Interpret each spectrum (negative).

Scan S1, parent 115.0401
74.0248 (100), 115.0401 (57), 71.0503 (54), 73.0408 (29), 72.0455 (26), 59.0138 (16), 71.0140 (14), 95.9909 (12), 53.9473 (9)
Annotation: C5H7O3-; most likely C5H8O3 as [M-H]-. No structure assigned. RT = 883 s Energy setting: 40.

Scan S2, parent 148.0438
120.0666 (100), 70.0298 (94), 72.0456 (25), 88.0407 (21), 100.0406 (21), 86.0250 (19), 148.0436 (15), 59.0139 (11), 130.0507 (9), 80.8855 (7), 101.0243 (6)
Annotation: The ion is C5H10NO2S-. Likely class: Carboxylic acids and derivatives. RT = 891 s Energy setting: 40.
Peak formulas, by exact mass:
  148.0436 = precursor
  100.0406 = C4H6NO2-
  88.0407 = C3H6NO2-
  86.0250 = C3H4NO2-
  72.0456 = C3H6NO-
  70.0298 = C3H4NO-
  59.0139 = C2H3O2-

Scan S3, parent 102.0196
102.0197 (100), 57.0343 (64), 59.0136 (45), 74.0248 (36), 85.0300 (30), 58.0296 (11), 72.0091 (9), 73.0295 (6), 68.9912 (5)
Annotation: The ion is C3H4NO3-. Likely class: Carboxylic acids and derivatives. RT = 893 s Energy setting: 40.
Peak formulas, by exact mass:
  102.0197 = precursor
  74.0248 = C2H4NO2-
  72.0091 = C2H2NO2-
  59.0136 = C2H3O2-
  58.0296 = C2H4NO-

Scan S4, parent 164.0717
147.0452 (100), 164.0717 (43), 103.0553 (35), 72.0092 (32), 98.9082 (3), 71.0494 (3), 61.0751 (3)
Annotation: [M-H]- of C9H11NO2, probably Phenylalanine, NC(Cc1ccccc1)C(=O)O. Likely class: Carboxylic acids and derivatives. RT = 898 s Energy setting: 40.
Possible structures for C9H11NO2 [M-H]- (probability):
  Phenylalanine, NC(Cc1ccccc1)C(=O)O 0.73
  something else 0.27
Peak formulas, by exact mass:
  164.0717 = precursor
  147.0452 = C9H7O2-
  103.0553 = C8H7-
  72.0092 = C2H2NO2-

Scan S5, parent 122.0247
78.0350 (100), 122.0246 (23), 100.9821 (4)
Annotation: C6H4NO2-; most likely C6H5NO2 as [M-H]-. No structure assigned. A better scan would help confirm this. RT = 901 s Energy setting: 40.
Possible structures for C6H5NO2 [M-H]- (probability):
  nicotinic acid, O=C(O)c1cccnc1 0.30
  Isonicotinic acid, O=C(O)c1ccncc1 0.07
  something else 0.63
Peak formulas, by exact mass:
  122.0246 = precursor
  78.0350 = C5H4N-

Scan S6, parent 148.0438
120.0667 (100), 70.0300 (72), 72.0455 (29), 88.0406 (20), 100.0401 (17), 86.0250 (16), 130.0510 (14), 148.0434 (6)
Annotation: The ion is C5H10NO2S-. Likely class: Carboxylic acids and derivatives. RT = 903 s Energy setting: 40.
Peak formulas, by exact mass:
  148.0434 = precursor
  100.0401 = C4H6NO2-
  88.0406 = C3H6NO2-
  86.0250 = C3H4NO2-
  72.0455 = C3H6NO-
  70.0300 = C3H4NO-

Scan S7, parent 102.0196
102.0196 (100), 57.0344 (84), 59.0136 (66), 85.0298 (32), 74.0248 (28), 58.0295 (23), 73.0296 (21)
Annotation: The ion is C3H4NO3-. RT = 905 s Energy setting: 40.

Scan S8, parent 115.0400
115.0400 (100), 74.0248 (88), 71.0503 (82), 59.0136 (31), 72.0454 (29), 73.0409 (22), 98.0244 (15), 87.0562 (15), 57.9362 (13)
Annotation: C5H7O3-; most likely C5H8O3 as [M-H]-. No structure assigned. RT = 906 s Energy setting: 40.

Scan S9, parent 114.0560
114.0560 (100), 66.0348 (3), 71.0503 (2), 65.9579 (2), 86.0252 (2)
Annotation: C5H8NO2-; most likely C5H9NO2 as [M-H]-. No structure assigned. RT = 907 s Energy setting: 40.
Peak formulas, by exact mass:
  114.0560 = precursor
  86.0252 = C3H4NO2-
  71.0503 = C4H7O-
  66.0348 = C4H4N-

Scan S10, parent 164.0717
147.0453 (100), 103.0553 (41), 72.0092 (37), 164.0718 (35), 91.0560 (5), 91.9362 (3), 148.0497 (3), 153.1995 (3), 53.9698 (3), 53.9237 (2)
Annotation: [M-H]- of C9H11NO2, probably Phenylalanine, NC(Cc1ccccc1)C(=O)O. Likely class: Carboxylic acids and derivatives. RT = 910 s Energy setting: 40.
Possible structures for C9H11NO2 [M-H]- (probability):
  Phenylalanine, NC(Cc1ccccc1)C(=O)O 0.73
  something else 0.27
Peak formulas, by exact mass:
  164.0718 = precursor
  147.0453 = C9H7O2-
  103.0553 = C8H7-
  91.0560 = C7H7- from *Cc1ccccc1
  72.0092 = C2H2NO2-

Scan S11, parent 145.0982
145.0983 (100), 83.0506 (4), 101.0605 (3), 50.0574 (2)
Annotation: C6H13N2O2-; most likely C6H14N2O2 as [M-H]-. No structure assigned. RT = 916 s Energy setting: 40.
Possible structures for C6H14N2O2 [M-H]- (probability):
  2-(hydrazinylmethyl)pentanoic acid, CCCC(CNN)C(=O)O 0.08
  2-(hydrazinylmethyl)-3-methylbutanoic acid, CC(C)C(CNN)C(=O)O 0.04
  something else 0.88
Peak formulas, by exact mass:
  145.0983 = precursor
  101.0605 = C5H9O2-
  83.0506 = C5H7O-

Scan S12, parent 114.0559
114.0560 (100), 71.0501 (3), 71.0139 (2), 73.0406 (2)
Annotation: C5H8NO2-; most likely C5H9NO2 as [M-H]-. No structure assigned. RT = 918 s Energy setting: 40.
Peak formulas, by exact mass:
  114.0560 = precursor
  71.0501 = C4H7O-
  71.0139 = C3H3O2-

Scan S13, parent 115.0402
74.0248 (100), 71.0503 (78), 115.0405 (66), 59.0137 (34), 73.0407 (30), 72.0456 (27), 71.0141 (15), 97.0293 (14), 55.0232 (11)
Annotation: C5H7O3-; most likely C5H8O3 as [M-H]-. No structure assigned. RT = 918 s Energy setting: 40.

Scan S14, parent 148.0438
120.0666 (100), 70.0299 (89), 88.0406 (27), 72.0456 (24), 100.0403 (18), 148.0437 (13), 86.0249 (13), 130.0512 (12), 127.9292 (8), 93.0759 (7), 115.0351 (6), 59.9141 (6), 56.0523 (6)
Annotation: The ion is C5H10NO2S-. Likely class: Carboxylic acids and derivatives. RT = 927 s Energy setting: 40.
Peak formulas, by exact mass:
  148.0437 = precursor
  100.0403 = C4H6NO2-
  88.0406 = C3H6NO2-
  86.0249 = C3H4NO2-
  72.0456 = C3H6NO-
  70.0299 = C3H4NO-

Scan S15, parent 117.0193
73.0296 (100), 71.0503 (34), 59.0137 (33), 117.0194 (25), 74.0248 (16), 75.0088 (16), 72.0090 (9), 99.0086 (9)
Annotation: Tentatively Succinic acid, O=C(O)CCC(=O)O (C4H6O4, [M-H]-). The spectrum may be mixed. RT = 927 s Energy setting: 40.
Possible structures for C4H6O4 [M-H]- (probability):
  Succinic acid, O=C(O)CCC(=O)O 0.56
  something else 0.44
Peak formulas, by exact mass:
  117.0194 = precursor
  99.0086 = C4H3O3-
  75.0088 = C2H3O3-
  73.0296 = C3H5O2-
  59.0137 = C2H3O2-

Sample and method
Organism: Mus musculus
Instrument: Thermo Q Exactive Orbitrap
Preparation in this study: T cells washed with saline, extracted in 80% methanol with three freeze-thaw cycles, overnight at -20 C; supernatant analysed by HILIC (XBridge Amide) LC-MS/MS on Q Exactive Orbitrap, polarity switching.
Run details: extract: 80% methanol; material: T cells; chromatography: HILIC; XBridge Amide (100 x 4.6mm,3.5um)
Accession: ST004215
